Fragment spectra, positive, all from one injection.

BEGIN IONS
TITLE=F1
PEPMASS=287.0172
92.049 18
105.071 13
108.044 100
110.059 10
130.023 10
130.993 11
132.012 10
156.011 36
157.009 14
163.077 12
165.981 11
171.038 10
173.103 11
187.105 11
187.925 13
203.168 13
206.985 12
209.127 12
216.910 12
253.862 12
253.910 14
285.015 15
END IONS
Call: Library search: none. Formula: undetermined. RT = 230 s

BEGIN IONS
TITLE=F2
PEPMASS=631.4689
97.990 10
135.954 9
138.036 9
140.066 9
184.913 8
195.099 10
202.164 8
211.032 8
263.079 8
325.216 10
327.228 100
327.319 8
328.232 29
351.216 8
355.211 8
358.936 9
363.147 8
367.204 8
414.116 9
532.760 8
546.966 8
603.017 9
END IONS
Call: Ion formula probably C40H64NaO4+. RT = 641 s.
Fragment ions: m/z 195.099 C9H16NaO3+; m/z 325.216 C22H29O2+; m/z 327.228 C20H32NaO2+

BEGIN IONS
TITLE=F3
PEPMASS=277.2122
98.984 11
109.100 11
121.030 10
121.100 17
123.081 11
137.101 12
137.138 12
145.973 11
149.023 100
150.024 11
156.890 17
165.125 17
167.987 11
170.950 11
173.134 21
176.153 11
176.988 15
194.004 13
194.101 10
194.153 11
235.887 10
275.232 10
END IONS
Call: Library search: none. Formula: undetermined. RT = 725 s

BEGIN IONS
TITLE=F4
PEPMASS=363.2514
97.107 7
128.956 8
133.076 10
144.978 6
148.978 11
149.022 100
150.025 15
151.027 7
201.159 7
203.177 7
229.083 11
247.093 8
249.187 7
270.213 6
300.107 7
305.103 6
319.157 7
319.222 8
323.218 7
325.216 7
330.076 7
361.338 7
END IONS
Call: Ion formula probably C22H35O4+. Class: Benzene and substituted derivatives. RT = 779 s.
Fragment ions: m/z 149.022 C8H5O3+

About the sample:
Acquired on: maXis
Run details: blank or medium control
Method: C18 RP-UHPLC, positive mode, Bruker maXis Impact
Material: stool
Data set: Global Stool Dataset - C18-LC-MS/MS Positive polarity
